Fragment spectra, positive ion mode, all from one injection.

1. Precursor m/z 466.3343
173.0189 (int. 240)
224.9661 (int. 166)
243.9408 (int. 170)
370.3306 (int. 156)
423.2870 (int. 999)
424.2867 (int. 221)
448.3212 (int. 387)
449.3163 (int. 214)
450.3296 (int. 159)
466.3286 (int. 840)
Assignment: Tentative composition C23H49NO6P+. A better scan would help confirm this. Much of the strong signal is not assigned to this ion. Retention time: 9.5 min.

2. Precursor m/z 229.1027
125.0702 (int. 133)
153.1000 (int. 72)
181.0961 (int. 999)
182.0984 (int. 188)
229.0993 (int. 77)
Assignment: [M+H]+ of C10H16N2O2S; a weak lead is cyclo(methionylpropyl), CSCCC1NC(=O)C2CCCN2C1=O or something close to it. Retention time: 2.7 min.
Peak assignments: m/z 229.0993 C10H17N2O2S+ precursor; m/z 181.0961 C9H13N2O2+ loss of CH4S; m/z 125.0702 C6H9N2O+
Structure candidates for C10H16N2O2S [M+H]+, most likely first: cyclo(methionylpropyl), CSCCC1NC(=O)C2CCCN2C1=O (57%); not listed (43%)

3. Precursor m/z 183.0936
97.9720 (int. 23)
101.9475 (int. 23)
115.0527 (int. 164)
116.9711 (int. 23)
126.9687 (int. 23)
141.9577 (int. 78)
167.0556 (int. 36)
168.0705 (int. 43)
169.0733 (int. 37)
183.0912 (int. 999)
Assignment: Tentative composition C12H11N2+. A better scan would help confirm this. Retention time: 3.4 min.

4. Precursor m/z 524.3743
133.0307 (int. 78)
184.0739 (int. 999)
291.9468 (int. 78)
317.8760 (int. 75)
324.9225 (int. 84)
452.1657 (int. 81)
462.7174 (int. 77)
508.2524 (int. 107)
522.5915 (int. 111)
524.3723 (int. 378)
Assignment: Tentative composition C26H55NO7P+. Retention time: 9.9 min.

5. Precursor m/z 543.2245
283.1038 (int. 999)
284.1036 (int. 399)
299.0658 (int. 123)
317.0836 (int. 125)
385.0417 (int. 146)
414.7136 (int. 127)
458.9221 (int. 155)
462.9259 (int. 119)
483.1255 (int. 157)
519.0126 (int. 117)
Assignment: Likely cyclo(tyrosyl-prolyl), O=C1NC(Cc2ccc(O)cc2)C(=O)N2CCCC12 or a close isomer (C14H16N2O3, [2M+Na]+). Another ion of the same compound would help confirm this. Retention time: 2.1 min.
Peak assignments: m/z 385.0417 C19H10N2NaO6+; m/z 317.0836 C12H14N4NaO5+; m/z 284.1036 C18H15NNaO+

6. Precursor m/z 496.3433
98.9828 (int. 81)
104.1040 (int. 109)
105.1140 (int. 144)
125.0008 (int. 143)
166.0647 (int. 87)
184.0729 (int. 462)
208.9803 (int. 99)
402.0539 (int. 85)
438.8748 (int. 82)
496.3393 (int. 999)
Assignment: Ion formula C24H51NO7P+; adduct and structure open. A better scan would help confirm this. Retention time: 9.1 min.

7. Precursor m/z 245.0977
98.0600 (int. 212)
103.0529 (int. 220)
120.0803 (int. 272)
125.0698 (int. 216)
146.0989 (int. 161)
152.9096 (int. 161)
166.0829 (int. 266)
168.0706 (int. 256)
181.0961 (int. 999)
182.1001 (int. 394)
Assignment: Tentative composition C10H17N2O3S+. A better scan would help confirm this. Retention time: 0.7 min.

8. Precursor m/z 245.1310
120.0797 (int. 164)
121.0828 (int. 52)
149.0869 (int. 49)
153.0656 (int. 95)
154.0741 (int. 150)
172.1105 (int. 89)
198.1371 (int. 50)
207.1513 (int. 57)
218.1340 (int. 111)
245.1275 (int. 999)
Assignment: [M+H]+ of C14H16N2O2; a weak lead is cyclo(L-Phe-D-Pro), O=C1NC(Cc2ccccc2)C(=O)N2CCCC12 or something close to it. Retention time: 3.6 min.

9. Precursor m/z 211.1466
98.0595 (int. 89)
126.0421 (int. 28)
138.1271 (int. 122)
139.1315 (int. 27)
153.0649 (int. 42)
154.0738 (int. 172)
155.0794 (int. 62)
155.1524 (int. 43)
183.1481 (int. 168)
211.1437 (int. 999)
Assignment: [M+H]+ of C11H18N2O2; a weak lead is Cyclo(proline-leucine), CC(C)CC1NC(=O)C2CCCN2C1=O or something close to it. Retention time: 3.1 min.
Peak assignments: m/z 211.1437 C11H19N2O2+ precursor; m/z 183.1481 C10H19N2O+ loss of CO; m/z 154.0738 C7H10N2O2+•; m/z 153.0649 C7H9N2O2+ loss of C4H10; m/z 138.1271 C9H16N+ loss of C2H3NO2; m/z 126.0421 C5H6N2O2+•; m/z 98.0595 C5H8NO+
Structure candidates for C11H18N2O2 [M+H]+, most likely first: Cyclo(proline-leucine), CC(C)CC1NC(=O)C2CCCN2C1=O (62%); CCCCC1NC(=O)C2CCCN2C1=O (3%); not listed (35%)

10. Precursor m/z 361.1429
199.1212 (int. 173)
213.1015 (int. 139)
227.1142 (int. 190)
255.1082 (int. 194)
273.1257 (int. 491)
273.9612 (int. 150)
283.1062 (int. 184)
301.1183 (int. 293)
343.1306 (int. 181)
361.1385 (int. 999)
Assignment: Tentative composition C18H21N2O6+. A better scan would help confirm this. Retention time: 4.6 min.

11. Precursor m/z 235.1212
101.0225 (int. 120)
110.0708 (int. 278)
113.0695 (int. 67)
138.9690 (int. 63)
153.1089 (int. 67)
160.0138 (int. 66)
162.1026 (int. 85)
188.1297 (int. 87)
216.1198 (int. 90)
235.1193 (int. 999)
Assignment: Tentative composition C11H15N4O2+. A better scan would help confirm this. Retention time: 0.4 min.

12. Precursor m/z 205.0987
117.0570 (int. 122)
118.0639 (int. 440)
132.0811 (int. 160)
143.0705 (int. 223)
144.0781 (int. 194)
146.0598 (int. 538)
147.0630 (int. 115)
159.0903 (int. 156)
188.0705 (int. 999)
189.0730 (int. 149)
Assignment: Likely Tryptophan, NC(Cc1c[nH]c2ccccc12)C(=O)O (C11H12N2O2, [M+H]+). A better scan would help confirm this. Retention time: 1.2 min.
Peak assignments: m/z 188.0705 C11H10NO2+ loss of NH3; m/z 159.0903 C10H11N2+ tryptophan immonium; m/z 146.0598 C9H8NO+ loss of C2H5NO; m/z 132.0811 C9H10N+ (piece *Cc1c[nH]c2ccccc12); m/z 118.0639 C8H8N+ (piece *c1c[nH]c2ccccc12); m/z 117.0570 C8H7N+•
Structure candidates for C11H12N2O2 [M+H]+, most likely first: Tryptophan, NC(Cc1c[nH]c2ccccc12)C(=O)O (87%); not listed (13%)

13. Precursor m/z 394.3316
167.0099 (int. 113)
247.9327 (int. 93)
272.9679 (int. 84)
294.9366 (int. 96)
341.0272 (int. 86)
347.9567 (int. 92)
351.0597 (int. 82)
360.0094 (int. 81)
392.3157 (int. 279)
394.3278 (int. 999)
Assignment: Tentative composition C24H44NO3+. Retention time: 9.7 min.

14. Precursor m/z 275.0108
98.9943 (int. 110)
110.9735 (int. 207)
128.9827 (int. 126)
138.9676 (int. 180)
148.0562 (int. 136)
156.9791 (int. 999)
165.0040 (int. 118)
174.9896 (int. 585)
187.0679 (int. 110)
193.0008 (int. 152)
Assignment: Likely metal adduct ion. A better scan would help confirm this. Retention time: 0.4 min.

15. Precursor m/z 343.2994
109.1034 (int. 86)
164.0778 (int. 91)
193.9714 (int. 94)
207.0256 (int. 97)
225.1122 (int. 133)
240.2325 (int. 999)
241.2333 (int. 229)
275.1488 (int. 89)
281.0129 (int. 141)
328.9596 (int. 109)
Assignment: Tentative composition C19H39N2O3+. A better scan would help confirm this. Retention time: 7.0 min.

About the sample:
Sample origin: Actinomyces naeslundii
Mass spectrometer: maXis
Study design: Oral bacterial isolate Actinomyces naeslundii was grown anaerobically in SHI medium and sampled at several time points to profile secreted peptidic small molecules by LC-MS/MS. The design compares extracts at different growth times, with two replicates each.
Material: bacterial culture extract
Medium: SHI medium
Time: 5 h
Title: Actinomyces naeslundi oral isolate
Accession: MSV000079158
